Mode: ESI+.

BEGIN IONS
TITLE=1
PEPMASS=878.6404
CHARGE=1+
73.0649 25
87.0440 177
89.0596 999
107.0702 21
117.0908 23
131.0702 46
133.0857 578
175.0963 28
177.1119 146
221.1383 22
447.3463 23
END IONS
Tentative composition C43H92NO16+. (p = 0.62). Retention 425 s.
Peak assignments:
177.1119 C8H17O4+
131.0702 C6H11O3+
89.0596 C4H9O2+
87.0440 C4H7O2+
Candidates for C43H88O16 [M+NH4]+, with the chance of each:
0.34 CCCCCCCCCCCCCOCCOCCOCCOCCOCCOCCOCCOCCOCCOCCOCCOCCOCCOCCOCCO
0.66 not listed

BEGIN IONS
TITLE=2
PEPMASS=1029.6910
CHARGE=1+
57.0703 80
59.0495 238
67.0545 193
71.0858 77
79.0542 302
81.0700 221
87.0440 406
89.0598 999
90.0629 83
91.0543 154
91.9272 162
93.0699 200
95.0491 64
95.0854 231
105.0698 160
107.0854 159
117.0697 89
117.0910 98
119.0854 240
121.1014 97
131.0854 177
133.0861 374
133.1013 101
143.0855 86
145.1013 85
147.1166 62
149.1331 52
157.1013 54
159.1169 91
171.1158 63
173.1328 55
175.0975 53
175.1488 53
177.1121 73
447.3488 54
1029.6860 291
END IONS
Ion C50H102NaO19+, likely [M+Na]+ of C50H102O19; structure open. Another ion of the same compound would help confirm this. (p = 0.75). Retention 441 s.
Peak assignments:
1029.6860 C50H102NaO19+ precursor
447.3488 C28H47O4+
177.1121 C8H17O4+
175.1488 C13H19+
173.1328 C13H17+
171.1158 C13H15+
159.1169 C12H15+
157.1013 C12H13+
149.1331 C11H17+
147.1166 C11H15+
145.1013 C11H13+
143.0855 C11H11+
131.0854 C10H11+
121.1014 C9H13+
119.0854 C9H11+
117.0910 C6H13O2+
117.0697 C9H9+
107.0854 C8H11+
105.0698 C8H9+
95.0854 C7H11+
95.0491 C6H7O+
93.0699 C7H9+
91.0543 C7H7+
89.0598 C4H9O2+
87.0440 C4H7O2+
81.0700 C6H9+
79.0542 C6H7+
71.0858 C5H11+
67.0545 C5H7+
59.0495 C3H7O+
57.0703 C4H9+

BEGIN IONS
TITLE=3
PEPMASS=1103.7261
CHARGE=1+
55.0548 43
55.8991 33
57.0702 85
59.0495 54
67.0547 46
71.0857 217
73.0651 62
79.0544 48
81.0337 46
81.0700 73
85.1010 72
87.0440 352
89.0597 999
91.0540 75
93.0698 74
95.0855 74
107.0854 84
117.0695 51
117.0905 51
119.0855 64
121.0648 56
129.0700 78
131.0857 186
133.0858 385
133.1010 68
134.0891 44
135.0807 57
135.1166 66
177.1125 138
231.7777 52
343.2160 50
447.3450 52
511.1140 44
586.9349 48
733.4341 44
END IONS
By mass alone: 135.1166 C10H15+, 135.0807 C9H11O+, 131.0857 C10H11+, 129.0700 C10H9+, 121.0648 C8H9O+, 119.0855 C9H11+, 117.0695 C9H9+, 107.0854 C8H11+, 95.0855 C7H11+, 93.0698 C7H9+, 91.0540 C7H7+, 89.0597 C4H9O2+, 87.0440 C4H7O2+, 85.1010 C6H13+, 81.0700 C6H9+, 73.0651 C4H9O+, 71.0857 C5H11+, 59.0495 C3H7O+, 57.0702 C4H9+. No formula scored well. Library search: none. Retention 421 s.

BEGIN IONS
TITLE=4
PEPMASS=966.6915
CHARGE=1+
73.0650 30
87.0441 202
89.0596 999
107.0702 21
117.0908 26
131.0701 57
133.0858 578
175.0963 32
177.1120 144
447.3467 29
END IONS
[M+NH4]+ of C47H96O18; a weak lead is CCCCCCCCCCCCCOCCOCCOCCOCCOCCOCCOCCOCCOCCOCCOCCOCCOCCOCCOCCOCCOCCO or something close to it. (p = 0.51). Retention 424 s.
Peak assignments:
177.1120 C8H17O4+
131.0701 C6H11O3+
89.0596 C4H9O2+
87.0441 C4H7O2+
Candidates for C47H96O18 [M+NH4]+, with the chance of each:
0.30 CCCCCCCCCCCCCOCCOCCOCCOCCOCCOCCOCCOCCOCCOCCOCCOCCOCCOCCOCCOCCOCCO
0.11 CC(C)CCCCCCCCCCOCCOCCOCCOCCOCCOCCOCCOCCOCCOCCOCCOCCOCCOCCOCCOCCOCCO
0.59 not listed

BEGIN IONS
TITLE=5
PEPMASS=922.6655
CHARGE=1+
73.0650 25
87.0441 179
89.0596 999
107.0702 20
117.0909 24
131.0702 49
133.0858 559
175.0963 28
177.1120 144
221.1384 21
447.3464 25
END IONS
[M+NH4]+ of C45H92O17; a weak lead is CCCCCCCCCCCCCOCCOCCOCCOCCOCCOCCOCCOCCOCCOCCOCCOCCOCCOCCOCCOCCO or something close to it. Class: Organooxygen compounds. (p = 0.50). Retention 424 s.
Peak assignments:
177.1120 C8H17O4+
131.0702 C6H11O3+
89.0596 C4H9O2+
87.0441 C4H7O2+
Candidates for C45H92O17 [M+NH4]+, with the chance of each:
0.41 CCCCCCCCCCCCCOCCOCCOCCOCCOCCOCCOCCOCCOCCOCCOCCOCCOCCOCCOCCOCCO
0.03 CC(C)CCCCCCCCCCOCCOCCOCCOCCOCCOCCOCCOCCOCCOCCOCCOCCOCCOCCOCCOCCO
0.56 not listed

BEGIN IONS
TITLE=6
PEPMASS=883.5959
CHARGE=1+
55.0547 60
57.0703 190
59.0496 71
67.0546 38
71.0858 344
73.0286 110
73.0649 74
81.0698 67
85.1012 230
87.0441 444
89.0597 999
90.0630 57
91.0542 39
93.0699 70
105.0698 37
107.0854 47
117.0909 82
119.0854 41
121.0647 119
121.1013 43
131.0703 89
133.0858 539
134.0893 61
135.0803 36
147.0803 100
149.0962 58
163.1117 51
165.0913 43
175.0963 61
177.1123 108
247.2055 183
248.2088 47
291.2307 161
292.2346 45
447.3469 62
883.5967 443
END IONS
Ion C43H88NaO16+, likely [M+Na]+ of C43H88O16; structure open. Another ion of the same compound would help confirm this. (p = 0.74). Retention 425 s.
Peak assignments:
883.5967 C43H88NaO16+ precursor
447.3469 C28H47O4+
247.2055 C17H27O+
177.1123 C8H17O4+
175.0963 C8H15O4+
165.0913 C10H13O2+
163.1117 C11H15O+
149.0962 C10H13O+
147.0803 C10H11O+
131.0703 C6H11O3+
121.1013 C9H13+
121.0647 C8H9O+
119.0854 C9H11+
117.0909 C6H13O2+
107.0854 C8H11+
93.0699 C7H9+
89.0597 C4H9O2+
87.0441 C4H7O2+
85.1012 C6H13+
81.0698 C6H9+
73.0649 C4H9O+
73.0286 C3H5O2+
71.0858 C5H11+
59.0496 C3H7O+
57.0703 C4H9+
55.0547 C4H7+

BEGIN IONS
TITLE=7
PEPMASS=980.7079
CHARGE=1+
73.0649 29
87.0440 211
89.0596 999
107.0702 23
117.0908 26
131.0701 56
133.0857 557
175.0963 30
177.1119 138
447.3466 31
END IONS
[M+NH4]+ of C48H98O18; a weak lead is CCCCCCCCCCCCCCOCCOCCOCCOCCOCCOCCOCCOCCOCCOCCOCCOCCOCCOCCOCCOCCOCCO or something close to it. (p = 0.51). Retention 442 s.
Peak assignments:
177.1119 C8H17O4+
131.0701 C6H11O3+
89.0596 C4H9O2+
87.0440 C4H7O2+
Candidates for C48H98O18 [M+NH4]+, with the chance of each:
0.30 CCCCCCCCCCCCCCOCCOCCOCCOCCOCCOCCOCCOCCOCCOCCOCCOCCOCCOCCOCCOCCOCCO
0.70 not listed

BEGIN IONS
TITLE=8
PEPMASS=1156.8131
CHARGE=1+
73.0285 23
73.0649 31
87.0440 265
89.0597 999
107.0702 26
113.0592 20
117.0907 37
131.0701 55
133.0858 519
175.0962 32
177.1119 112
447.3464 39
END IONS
By mass alone: 89.0597 C4H9O2+, 87.0440 C4H7O2+. No formula scored well. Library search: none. Retention 439 s.

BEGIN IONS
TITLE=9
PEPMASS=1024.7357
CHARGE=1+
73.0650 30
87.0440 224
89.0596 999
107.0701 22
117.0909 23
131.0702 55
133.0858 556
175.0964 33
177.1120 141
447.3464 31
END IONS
[M+NH4]+ of C50H102O19; a weak lead is CCCCCCCCCCCCCCOCCOCCOCCOCCOCCOCCOCCOCCOCCOCCOCCOCCOCCOCCOCCOCCOCCOCCO or something close to it. (p = 0.51). Retention 442 s.
Peak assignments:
177.1120 C8H17O4+
131.0702 C6H11O3+
89.0596 C4H9O2+
87.0440 C4H7O2+
Candidates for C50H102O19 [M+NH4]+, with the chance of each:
0.33 CCCCCCCCCCCCCCOCCOCCOCCOCCOCCOCCOCCOCCOCCOCCOCCOCCOCCOCCOCCOCCOCCOCCO
0.67 not listed

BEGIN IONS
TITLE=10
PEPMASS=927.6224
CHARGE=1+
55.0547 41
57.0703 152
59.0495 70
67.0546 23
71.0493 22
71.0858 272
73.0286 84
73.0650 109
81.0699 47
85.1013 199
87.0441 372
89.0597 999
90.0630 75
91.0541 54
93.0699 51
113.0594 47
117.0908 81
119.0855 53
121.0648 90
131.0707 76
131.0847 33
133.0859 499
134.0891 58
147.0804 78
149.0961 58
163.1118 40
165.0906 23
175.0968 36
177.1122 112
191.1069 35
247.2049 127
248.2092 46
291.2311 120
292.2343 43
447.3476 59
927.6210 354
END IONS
Ion C45H92NaO17+, likely [M+Na]+ of C45H92O17; structure open. Class: Organooxygen compounds. Another ion of the same compound would help confirm this. (p = 0.81). Retention 424 s.
Peak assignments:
927.6210 C45H92NaO17+ precursor
447.3476 C28H47O4+
291.2311 C19H31O2+
247.2049 C17H27O+
177.1122 C8H17O4+
149.0961 C10H13O+
147.0804 C10H11O+
131.0707 C6H11O3+
121.0648 C8H9O+
119.0855 C9H11+
117.0908 C6H13O2+
113.0594 C6H9O2+
93.0699 C7H9+
91.0541 C7H7+
89.0597 C4H9O2+
87.0441 C4H7O2+
85.1013 C6H13+
81.0699 C6H9+
73.0650 C4H9O+
73.0286 C3H5O2+
71.0858 C5H11+
59.0495 C3H7O+
57.0703 C4H9+
55.0547 C4H7+

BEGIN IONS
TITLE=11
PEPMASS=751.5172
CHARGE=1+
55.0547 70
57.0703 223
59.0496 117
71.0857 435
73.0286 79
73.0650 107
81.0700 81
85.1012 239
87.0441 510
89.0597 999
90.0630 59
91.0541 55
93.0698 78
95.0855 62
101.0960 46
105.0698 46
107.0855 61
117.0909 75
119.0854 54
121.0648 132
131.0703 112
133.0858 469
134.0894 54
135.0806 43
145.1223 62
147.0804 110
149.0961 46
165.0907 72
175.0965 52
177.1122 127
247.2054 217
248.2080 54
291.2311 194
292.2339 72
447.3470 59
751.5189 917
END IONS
Tentative composition C37H76NaO13+. Another ion of the same compound would help confirm this. (p = 0.68). Retention 429 s.
Peak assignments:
751.5189 C37H76NaO13+ precursor
291.2311 C19H31O2+
247.2054 C17H27O+
177.1122 C8H17O4+
175.0965 C8H15O4+
165.0907 C10H13O2+
149.0961 C10H13O+
147.0804 C10H11O+
145.1223 C8H17O2+
135.0806 C9H11O+
131.0703 C6H11O3+
121.0648 C8H9O+
119.0854 C9H11+
117.0909 C6H13O2+
107.0855 C8H11+
105.0698 C8H9+
101.0960 C6H13O+
95.0855 C7H11+
93.0698 C7H9+
91.0541 C7H7+
89.0597 C4H9O2+
87.0441 C4H7O2+
85.1012 C6H13+
81.0700 C6H9+
73.0650 C4H9O+
73.0286 C3H5O2+
71.0857 C5H11+
59.0496 C3H7O+
57.0703 C4H9+
55.0547 C4H7+

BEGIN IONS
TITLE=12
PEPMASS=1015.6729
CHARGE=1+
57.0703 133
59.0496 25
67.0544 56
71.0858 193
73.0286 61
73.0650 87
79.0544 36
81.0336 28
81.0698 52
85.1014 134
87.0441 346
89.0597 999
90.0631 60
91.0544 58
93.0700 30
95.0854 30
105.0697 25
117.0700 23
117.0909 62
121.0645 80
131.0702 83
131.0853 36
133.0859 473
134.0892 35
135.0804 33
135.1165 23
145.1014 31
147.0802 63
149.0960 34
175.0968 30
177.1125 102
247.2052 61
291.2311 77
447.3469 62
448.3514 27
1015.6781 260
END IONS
By mass alone: 91.0544 C7H7+, 89.0597 C4H9O2+, 87.0441 C4H7O2+, 85.1014 C6H13+, 81.0698 C6H9+, 73.0650 C4H9O+, 73.0286 C3H5O2+, 71.0858 C5H11+, 67.0544 C5H7+, 57.0703 C4H9+. No formula scored well. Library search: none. Retention 422 s.

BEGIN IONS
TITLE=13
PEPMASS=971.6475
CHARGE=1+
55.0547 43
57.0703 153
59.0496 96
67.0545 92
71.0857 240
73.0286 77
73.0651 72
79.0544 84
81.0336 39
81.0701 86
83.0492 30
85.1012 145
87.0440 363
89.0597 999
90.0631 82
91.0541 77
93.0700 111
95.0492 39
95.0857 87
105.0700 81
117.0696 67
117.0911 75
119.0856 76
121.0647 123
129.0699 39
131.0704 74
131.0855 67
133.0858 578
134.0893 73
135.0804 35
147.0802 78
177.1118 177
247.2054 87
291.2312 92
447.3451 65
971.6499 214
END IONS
Ion C47H96NaO18+, likely [M+Na]+ of C47H96O18; structure open. Another ion of the same compound would help confirm this. (p = 0.88). Retention 424 s.
Peak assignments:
971.6499 C47H96NaO18+ precursor
291.2312 C19H31O2+
247.2054 C17H27O+
177.1118 C8H17O4+
147.0802 C10H11O+
131.0855 C10H11+
131.0704 C6H11O3+
121.0647 C8H9O+
119.0856 C9H11+
117.0911 C6H13O2+
117.0696 C9H9+
105.0700 C8H9+
95.0857 C7H11+
93.0700 C7H9+
91.0541 C7H7+
89.0597 C4H9O2+
87.0440 C4H7O2+
85.1012 C6H13+
81.0701 C6H9+
79.0544 C6H7+
73.0651 C4H9O+
73.0286 C3H5O2+
71.0857 C5H11+
67.0545 C5H7+
59.0496 C3H7O+
57.0703 C4H9+
55.0547 C4H7+

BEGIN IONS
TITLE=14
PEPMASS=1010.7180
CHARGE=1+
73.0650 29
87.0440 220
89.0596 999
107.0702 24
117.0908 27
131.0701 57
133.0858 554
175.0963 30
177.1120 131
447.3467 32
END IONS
Tentative composition C49H104NO19+. (p = 0.68). Retention 422 s.
Peak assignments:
177.1120 C8H17O4+
131.0701 C6H11O3+
89.0596 C4H9O2+
87.0440 C4H7O2+
Candidates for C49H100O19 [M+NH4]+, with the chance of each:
0.38 CCCCCCCCCCCCCOCCOCCOCCOCCOCCOCCOCCOCCOCCOCCOCCOCCOCCOCCOCCOCCOCCOCCO
0.11 CC(C)CCCCCCCCCCOCCOCCOCCOCCOCCOCCOCCOCCOCCOCCOCCOCCOCCOCCOCCOCCOCCOCCO
0.51 not listed

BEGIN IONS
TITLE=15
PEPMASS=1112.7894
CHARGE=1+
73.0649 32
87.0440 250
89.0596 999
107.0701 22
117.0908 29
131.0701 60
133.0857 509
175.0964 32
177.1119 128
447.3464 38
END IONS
[M+NH4]+ of C54H110O21; a weak lead is CCCCCCCCCCCCCCOCCOCCOCCOCCOCCOCCOCCOCCOCCOCCOCCOCCOCCOCCOCCOCCOCCOCCOCCOCCO or something close to it. Class: Organooxygen compounds. (p = 0.67). Retention 440 s.
Peak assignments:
177.1119 C8H17O4+
131.0701 C6H11O3+
89.0596 C4H9O2+
87.0440 C4H7O2+
Candidates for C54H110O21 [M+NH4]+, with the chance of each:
0.67 CCCCCCCCCCCCCCOCCOCCOCCOCCOCCOCCOCCOCCOCCOCCOCCOCCOCCOCCOCCOCCOCCOCCOCCOCCO
0.33 not listed

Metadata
Species: Homo sapiens
MS platform: Q Exactive
Study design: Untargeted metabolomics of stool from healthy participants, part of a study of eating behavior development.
Material: stool
Extract: ethanol-water (9:1)
Clinical group: healthy
Method: C18 RP-UHPLC, Q Exactive, positive mode
Title: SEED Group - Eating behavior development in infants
